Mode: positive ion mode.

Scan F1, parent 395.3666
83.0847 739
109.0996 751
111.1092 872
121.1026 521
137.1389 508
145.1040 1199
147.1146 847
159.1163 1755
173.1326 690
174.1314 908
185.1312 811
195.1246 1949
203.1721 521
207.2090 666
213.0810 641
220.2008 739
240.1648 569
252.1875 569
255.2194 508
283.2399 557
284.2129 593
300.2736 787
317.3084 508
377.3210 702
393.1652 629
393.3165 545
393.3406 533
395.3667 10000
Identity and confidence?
Tentative composition C29H47+. This scan alone may not settle the call. RT 9.4 min.

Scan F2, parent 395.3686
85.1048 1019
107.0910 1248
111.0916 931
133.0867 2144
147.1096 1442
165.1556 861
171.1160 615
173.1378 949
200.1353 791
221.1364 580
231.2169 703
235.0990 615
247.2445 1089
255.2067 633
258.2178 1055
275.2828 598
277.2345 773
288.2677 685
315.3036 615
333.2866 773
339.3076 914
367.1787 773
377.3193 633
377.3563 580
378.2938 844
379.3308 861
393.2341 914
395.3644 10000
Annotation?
Losses from the precursor: H2O to 377.3563, C4H8 to 339.3076. Formula: undetermined. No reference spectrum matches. RT 9.6 min.

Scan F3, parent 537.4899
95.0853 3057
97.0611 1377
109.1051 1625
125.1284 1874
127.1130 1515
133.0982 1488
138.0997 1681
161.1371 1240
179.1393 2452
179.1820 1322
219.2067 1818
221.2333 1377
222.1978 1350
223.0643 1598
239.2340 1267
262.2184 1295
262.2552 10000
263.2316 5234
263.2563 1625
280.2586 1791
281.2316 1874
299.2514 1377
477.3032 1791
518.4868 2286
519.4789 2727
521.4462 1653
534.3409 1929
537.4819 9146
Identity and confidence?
Tentative composition C34H65O4+. This ion alone may not settle the call. Some main peaks are unassigned, so the spectrum may be mixed. RT 9.5 min.

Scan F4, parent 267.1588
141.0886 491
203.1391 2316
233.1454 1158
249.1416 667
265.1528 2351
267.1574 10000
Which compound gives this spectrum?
Tentative composition C15H23O4+. This scan alone may not settle the call. RT 9.8 min.

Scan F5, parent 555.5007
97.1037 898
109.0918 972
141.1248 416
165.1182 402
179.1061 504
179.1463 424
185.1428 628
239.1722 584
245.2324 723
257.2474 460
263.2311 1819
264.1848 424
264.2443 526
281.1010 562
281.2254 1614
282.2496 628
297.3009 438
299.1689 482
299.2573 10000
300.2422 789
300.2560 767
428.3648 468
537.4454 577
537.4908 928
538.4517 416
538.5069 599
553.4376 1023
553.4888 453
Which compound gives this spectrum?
Tentative composition C34H67O5+. Estimated probability 0.57. RT 9.4 min.
Fragment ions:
  179.1061 = C11H15O2+
  257.2474 = C16H33O2+
  281.2254 = C21H29+
  299.2573 = C18H35O3+
  537.4908 = C34H65O4+

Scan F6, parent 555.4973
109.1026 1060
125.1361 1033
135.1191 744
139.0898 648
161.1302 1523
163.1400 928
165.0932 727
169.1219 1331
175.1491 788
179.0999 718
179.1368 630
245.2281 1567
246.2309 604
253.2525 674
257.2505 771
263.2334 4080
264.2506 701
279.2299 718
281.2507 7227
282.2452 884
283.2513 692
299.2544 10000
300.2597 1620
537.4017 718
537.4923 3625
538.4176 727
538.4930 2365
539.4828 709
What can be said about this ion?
Tentative composition C34H67O5+. Estimated probability 0.81. RT 9.4 min.
Fragment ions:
  109.1026 = C8H13+
  169.1219 = C10H17O2+
  175.1491 = C13H19+
  245.2281 = C18H29+
  253.2525 = C17H33O+
  257.2505 = C16H33O2+
  279.2299 = C18H31O2+
  281.2507 = C18H33O2+
  299.2544 = C18H35O3+
  537.4923 = C34H65O4+

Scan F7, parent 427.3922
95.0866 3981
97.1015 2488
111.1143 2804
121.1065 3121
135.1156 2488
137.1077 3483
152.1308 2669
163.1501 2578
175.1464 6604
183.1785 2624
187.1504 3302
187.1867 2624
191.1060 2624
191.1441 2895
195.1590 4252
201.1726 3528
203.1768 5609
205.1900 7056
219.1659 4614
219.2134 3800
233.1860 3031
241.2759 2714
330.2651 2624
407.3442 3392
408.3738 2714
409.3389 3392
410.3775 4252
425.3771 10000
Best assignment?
Tentative composition C30H51O+. Some main peaks are unassigned, so the spectrum may be mixed. RT 9.2 min.

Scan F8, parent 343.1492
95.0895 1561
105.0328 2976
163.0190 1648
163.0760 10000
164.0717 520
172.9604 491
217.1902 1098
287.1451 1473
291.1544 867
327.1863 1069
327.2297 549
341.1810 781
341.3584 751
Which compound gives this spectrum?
Likely Di(propylene glycol) dibenzoate, CC(COCC(C)OC(=O)c1ccccc1)OC(=O)c1ccccc1 (C20H22O5, [M+H]+). This scan alone may not settle the call. Estimated probability 0.75. RT 9.3 min.
Fragment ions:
  105.0328 = C7H5O+ benzoyl
  163.0760 = C10H11O2+ from *CC(C)OC(=O)c1ccccc1
Possible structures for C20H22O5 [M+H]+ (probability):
  Di(propylene glycol) dibenzoate, CC(COCC(C)OC(=O)c1ccccc1)OC(=O)c1ccccc1 (75%)
  3-(3-benzoyloxypropoxy)propyl benzoate, O=C(OCCCOCCCOC(=O)c1ccccc1)c1ccccc1 (4%)
  2-(2-benzoyloxypropoxy)propyl benzoate, CC(COC(=O)c1ccccc1)OCC(C)OC(=O)c1ccccc1 (3%)
  something else (18%)

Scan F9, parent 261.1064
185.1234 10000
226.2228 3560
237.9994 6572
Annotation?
Tentative composition C13H18NaO4+. This ion alone may not settle the call. RT 9.2 min.

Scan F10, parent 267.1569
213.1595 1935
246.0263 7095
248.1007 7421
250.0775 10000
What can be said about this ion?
Tentative composition C15H23O4+. This scan alone may not settle the call. RT 9.9 min.

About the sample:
Source given for the study: environmental samples
Acquired on: maXis
Study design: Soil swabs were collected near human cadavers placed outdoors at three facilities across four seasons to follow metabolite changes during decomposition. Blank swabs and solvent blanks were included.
Setting: semi-arid steppe facility
Treatment: cadaver decomposition
Method: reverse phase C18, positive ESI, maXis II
Material: soil swab near human cadaver
Data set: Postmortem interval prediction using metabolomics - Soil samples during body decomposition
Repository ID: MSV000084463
